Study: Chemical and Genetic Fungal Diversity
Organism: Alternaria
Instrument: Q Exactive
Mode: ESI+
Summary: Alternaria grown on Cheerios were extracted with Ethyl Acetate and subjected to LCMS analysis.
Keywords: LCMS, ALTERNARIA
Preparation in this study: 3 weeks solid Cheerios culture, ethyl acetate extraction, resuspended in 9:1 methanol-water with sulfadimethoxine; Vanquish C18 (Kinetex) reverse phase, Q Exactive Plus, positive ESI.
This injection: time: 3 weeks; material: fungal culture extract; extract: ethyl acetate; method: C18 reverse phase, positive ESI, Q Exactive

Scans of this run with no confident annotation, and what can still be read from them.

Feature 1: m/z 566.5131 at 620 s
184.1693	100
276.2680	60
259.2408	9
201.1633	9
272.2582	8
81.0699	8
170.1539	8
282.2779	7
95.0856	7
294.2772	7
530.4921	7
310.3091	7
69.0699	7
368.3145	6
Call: Probably Cer 35:2;O3, C35H67NO4, as [M+H]+. (p = 0.77).
Peak assignments: 69.0699: C5H9+ | 81.0699: C6H9+ | 95.0856: C7H11+ | 170.1539: C10H20NO+ | 184.1693: C11H22NO+ | 201.1633: C15H21+ | 259.2408: C19H31+ | 272.2582: C16H34NO2+ | 276.2680: C19H34N+ | 282.2779: C18H36NO+ | 310.3091: C20H40NO+ | 368.3145: C22H42NO3+ | 530.4921: C35H64NO2+ (loss of 2 H2O)

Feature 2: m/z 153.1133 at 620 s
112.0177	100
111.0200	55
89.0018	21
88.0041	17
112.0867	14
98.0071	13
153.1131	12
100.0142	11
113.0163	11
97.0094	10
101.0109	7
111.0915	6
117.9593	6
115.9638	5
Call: Ion formula C7H13N4+; adduct and structure open. This scan alone may not settle the call. Some main peaks are unassigned, so the spectrum may be mixed.

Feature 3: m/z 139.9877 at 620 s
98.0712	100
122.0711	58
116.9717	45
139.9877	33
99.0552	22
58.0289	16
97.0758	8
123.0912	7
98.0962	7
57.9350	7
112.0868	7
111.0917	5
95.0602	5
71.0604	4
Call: Unassigned.

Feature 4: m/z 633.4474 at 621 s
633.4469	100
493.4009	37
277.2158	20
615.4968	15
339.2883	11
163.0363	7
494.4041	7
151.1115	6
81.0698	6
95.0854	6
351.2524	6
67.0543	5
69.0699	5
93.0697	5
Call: Likely formula C39H62O5 ([M+Na]+, ion C39H62NaO5+). This scan alone may not settle the call. (p = 0.71).
Peak assignments: 67.0543: C5H7+ | 69.0699: C5H9+ | 81.0698: C6H9+ | 93.0697: C7H9+ | 95.0854: C7H11+ | 151.1115: C10H15O+ | 163.0363: C7H8NaO3+ | 277.2158: C18H29O2+ | 339.2883: C21H39O3+ | 351.2524: C21H35O4+ | 493.4009: C32H54NaO2+ | 633.4469: precursor

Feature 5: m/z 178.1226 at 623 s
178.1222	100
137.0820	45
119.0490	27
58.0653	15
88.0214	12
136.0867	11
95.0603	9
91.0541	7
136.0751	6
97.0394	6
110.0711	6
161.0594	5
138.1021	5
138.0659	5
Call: Ion formula probably C11H16NO+.

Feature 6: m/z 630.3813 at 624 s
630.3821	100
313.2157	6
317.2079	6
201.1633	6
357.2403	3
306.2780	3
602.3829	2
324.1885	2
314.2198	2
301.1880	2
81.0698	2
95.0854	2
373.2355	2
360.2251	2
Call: Likely formula C31H53N5O7 ([M+Na]+, ion C31H53N5NaO7+). Likely class: Peptidomimetics. This scan alone may not settle the call. (p = 0.88).
Peak assignments: 81.0698: C6H9+ | 95.0854: C7H11+ | 201.1633: C15H21+ | 301.1880: C16H26N2NaO2+ | 306.2780: C20H36NO+ | 313.2157: C21H29O2+ | 317.2079: C18H30NaO3+ | 357.2403: C21H34NaO3+ | 360.2251: C18H31N3NaO3+ | 630.3821: precursor

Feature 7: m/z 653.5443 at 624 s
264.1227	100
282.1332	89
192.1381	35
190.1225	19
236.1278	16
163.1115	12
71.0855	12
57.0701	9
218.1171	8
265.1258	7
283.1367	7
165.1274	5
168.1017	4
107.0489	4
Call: Ion formula probably C38H73N2O6+. The call may need more than this one scan. (p = 0.53).
Peak assignments: 57.0701: C4H9+ | 71.0855: C5H11+ | 163.1115: C11H15O+ | 165.1274: C11H17O+ | 168.1017: C9H14NO2+ | 190.1225: C12H16NO+ | 192.1381: C12H18NO+ | 218.1171: C13H16NO2+ | 236.1278: C13H18NO3+ | 264.1227: C14H18NO4+ | 282.1332: C14H20NO5+

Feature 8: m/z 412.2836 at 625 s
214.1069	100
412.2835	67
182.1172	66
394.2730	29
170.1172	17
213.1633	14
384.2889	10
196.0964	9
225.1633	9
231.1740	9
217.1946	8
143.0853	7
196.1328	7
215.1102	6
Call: Ion formula C26H38NO3+; adduct and structure open. Likely class: Prenol lipids. (p = 0.99).
Peak assignments: 143.0853: C11H11+ | 170.1172: C9H16NO2+ | 182.1172: C10H16NO2+ | 196.0964: C10H14NO3+ | 196.1328: C11H18NO2+ | 213.1633: C16H21+ | 217.1946: C16H25+ | 225.1633: C17H21+ | 231.1740: C16H23O+ | 384.2889: C25H38NO2+ (loss of CO) | 394.2730: C26H36NO2+ (loss of H2O) | 412.2835: precursor
